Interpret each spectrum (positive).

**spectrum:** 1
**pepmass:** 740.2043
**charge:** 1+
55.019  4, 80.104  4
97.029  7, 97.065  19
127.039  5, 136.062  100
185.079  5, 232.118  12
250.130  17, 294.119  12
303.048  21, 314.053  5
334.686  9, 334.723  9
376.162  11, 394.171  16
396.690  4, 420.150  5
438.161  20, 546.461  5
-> Small ions: 136.062 C5H6N5+, 127.039 C6H7O3+, 97.065 C6H9O+, 97.029 C5H5O2+. Possible markers: 136.062 (protonated adenine). No formula scored well. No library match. tR 4.6 min.

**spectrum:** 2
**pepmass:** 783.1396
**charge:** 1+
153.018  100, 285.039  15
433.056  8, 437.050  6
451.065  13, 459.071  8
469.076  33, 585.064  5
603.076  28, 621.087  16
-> Tentative composition C36H31O20+. tR 4.6 min.
Peak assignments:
621.087 C30H21O15+
603.076 C30H19O14+
459.071 C25H15O9+
437.050 C22H13O10+
433.056 C23H13O9+
285.039 C15H9O6+
153.018 C7H5O4+

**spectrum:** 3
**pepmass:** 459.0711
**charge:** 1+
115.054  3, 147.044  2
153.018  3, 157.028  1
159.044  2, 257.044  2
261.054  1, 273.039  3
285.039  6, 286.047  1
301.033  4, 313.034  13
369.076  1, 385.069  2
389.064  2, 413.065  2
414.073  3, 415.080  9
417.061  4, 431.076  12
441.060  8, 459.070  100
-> Ion formula C25H15O9+; adduct and structure open. Another ion of the same compound would help confirm this. tR 4.6 min.
Peak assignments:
459.070 C25H15O9+ precursor
441.060 C25H13O8+
431.076 C24H15O8+
417.061 C23H13O8+
414.073 C24H14O7+•
413.065 C24H13O7+
369.076 C23H13O5+
285.039 C15H9O6+
257.044 C14H9O5+
159.044 C10H7O2+
153.018 C7H5O4+
147.044 C9H7O2+
115.054 C9H7+

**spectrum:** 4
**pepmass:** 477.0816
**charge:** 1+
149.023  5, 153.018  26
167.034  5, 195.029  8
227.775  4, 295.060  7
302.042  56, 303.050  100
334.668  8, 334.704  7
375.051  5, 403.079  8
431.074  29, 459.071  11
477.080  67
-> Ion C25H17O10+, likely [M+H]+ of C25H16O10; structure open. Class: Flavonoids. tR 4.7 min.
Peak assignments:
477.080 C25H17O10+ precursor
459.071 C25H15O9+
375.051 C21H11O7+
303.050 C15H11O7+
302.042 C15H10O7+•
295.060 C17H11O5+
195.029 C9H7O5+
167.034 C8H7O4+
153.018 C7H5O4+
149.023 C8H5O3+

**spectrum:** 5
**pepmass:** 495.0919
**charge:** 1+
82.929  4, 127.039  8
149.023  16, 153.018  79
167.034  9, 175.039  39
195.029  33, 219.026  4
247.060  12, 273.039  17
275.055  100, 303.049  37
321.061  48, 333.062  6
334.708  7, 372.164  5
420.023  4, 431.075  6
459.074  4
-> Tentative composition C25H19O11+. tR 4.7 min.
Peak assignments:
333.062 C16H13O8+
321.061 C15H13O8+
275.055 C14H11O6+
273.039 C14H9O6+
247.060 C13H11O5+
195.029 C9H7O5+
175.039 C10H7O3+
167.034 C8H7O4+
153.018 C7H5O4+
149.023 C8H5O3+
127.039 C6H7O3+

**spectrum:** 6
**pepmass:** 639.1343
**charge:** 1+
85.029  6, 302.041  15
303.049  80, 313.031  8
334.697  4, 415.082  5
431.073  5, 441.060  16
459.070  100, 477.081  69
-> Ion C31H27O15+, likely [M+H]+ of C31H26O15; structure open. tR 4.9 min.
Peak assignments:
459.070 C25H15O9+
441.060 C25H13O8+
415.082 C24H15O7+
303.049 C15H11O7+
85.029 C4H5O2+

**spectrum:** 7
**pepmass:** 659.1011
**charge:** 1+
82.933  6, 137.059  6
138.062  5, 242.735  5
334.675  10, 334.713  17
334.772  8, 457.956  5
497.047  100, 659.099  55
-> Ion formula C31H24NaO15+; adduct and structure open. Another ion of the same compound would help confirm this. tR 4.9 min.

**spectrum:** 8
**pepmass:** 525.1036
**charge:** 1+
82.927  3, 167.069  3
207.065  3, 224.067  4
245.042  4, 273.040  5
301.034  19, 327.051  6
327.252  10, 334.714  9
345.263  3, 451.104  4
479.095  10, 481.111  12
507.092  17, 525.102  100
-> Tentative composition C26H21O12+. tR 5.2 min.

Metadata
Source: Cypripedium reginae
Acquired on: Orbitrap Fusion
Study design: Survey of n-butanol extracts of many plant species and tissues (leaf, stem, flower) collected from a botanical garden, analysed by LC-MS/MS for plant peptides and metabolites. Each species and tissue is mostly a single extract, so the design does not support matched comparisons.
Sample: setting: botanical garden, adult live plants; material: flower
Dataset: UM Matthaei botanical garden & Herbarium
Tags: Plant peptides
Repository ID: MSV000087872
